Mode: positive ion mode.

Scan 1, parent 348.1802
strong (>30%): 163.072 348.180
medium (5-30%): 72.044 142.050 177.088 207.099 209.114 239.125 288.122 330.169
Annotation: C19H26NO5+; most likely C19H25NO5 as [M+H]+. No structure assigned. Eluted at 3.7 min.

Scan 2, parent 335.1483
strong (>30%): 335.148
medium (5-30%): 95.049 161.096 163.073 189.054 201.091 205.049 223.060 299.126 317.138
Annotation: C18H23O6+; most likely C18H22O6 as [M+H]+. No structure assigned. Eluted at 3.8 min.
Annotated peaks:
m/z 335.148 C18H23O6+ precursor
m/z 317.138 C18H21O5+
m/z 223.060 C11H11O5+
m/z 205.049 C11H9O4+
m/z 201.091 C13H13O2+
m/z 189.054 C11H9O3+
m/z 161.096 C11H13O+
m/z 95.049 C6H7O+

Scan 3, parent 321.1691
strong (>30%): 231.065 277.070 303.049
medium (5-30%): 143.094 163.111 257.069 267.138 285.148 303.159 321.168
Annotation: Ion formula C18H25O5+; adduct and structure open. A better scan would help confirm this. Much of the strong signal is not assigned to this ion. Eluted at 3.8 min.

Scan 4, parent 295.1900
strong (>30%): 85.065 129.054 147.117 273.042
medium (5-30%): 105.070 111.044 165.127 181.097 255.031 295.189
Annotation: C17H27O4+; most likely C17H26O4 as [M+H]+. No structure assigned. Eluted at 3.8 min.
Annotated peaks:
m/z 295.189 C17H27O4+ precursor
m/z 165.127 C11H17O+
m/z 147.117 C11H15+
m/z 129.054 C6H9O3+
m/z 111.044 C6H7O2+
m/z 105.070 C8H9+
m/z 85.065 C5H9O+

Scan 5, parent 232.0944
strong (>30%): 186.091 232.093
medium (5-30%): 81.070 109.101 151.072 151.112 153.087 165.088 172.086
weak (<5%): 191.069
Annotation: Ion formula C11H15NNaO3+; adduct and structure open. This ion alone may not settle the call. Eluted at 3.8 min.

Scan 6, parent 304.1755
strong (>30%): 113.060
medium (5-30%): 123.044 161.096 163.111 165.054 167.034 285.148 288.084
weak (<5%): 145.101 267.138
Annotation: Ion formula probably C14H26NO6+. A better scan would help confirm this. Eluted at 3.8 min.
Annotated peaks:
m/z 167.034 C8H7O4+
m/z 165.054 C9H9O3+
m/z 163.111 C11H15O+
m/z 161.096 C11H13O+
m/z 145.101 C11H13+
m/z 123.044 C7H7O2+
m/z 113.060 C6H9O2+
Chance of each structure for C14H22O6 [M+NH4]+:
C=C(C)C(=O)OCCOCCOCCOC(=O)C(=C)C: 0.30
none of these: 0.70

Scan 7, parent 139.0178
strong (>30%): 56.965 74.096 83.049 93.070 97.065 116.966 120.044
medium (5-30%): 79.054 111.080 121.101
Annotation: Probably not a sample metabolite as such: calcium adduct ion, CaC4H7N2O+. A better scan would help confirm this. Eluted at 3.9 min.

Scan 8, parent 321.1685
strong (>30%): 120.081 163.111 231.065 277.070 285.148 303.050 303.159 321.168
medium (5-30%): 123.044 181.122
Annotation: Losses from the precursor: H2O to 303.159, 2 H2O to 285.148. Ranked ion formulas (unconfirmed): C18H25O5+, score 0.78. Top candidate: [M+H]+ of C18H24O5. Under C18H25O5+: fragments: 303.159 C18H23O4+, 285.148 C18H21O3+, 181.122 C11H17O2+, 163.111 C11H15O+, 123.044 C7H7O2+. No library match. Eluted at 4.0 min.

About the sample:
Sample origin: Alternaria
Instrument: Q Exactive
Study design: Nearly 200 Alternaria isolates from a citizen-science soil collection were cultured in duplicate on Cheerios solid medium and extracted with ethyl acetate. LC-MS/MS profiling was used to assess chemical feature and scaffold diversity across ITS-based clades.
Extract: ethyl acetate
Method: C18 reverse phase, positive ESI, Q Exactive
Material: fungal culture extract
Time: 3 weeks
Data set: Chemical and Genetic Fungal Diversity
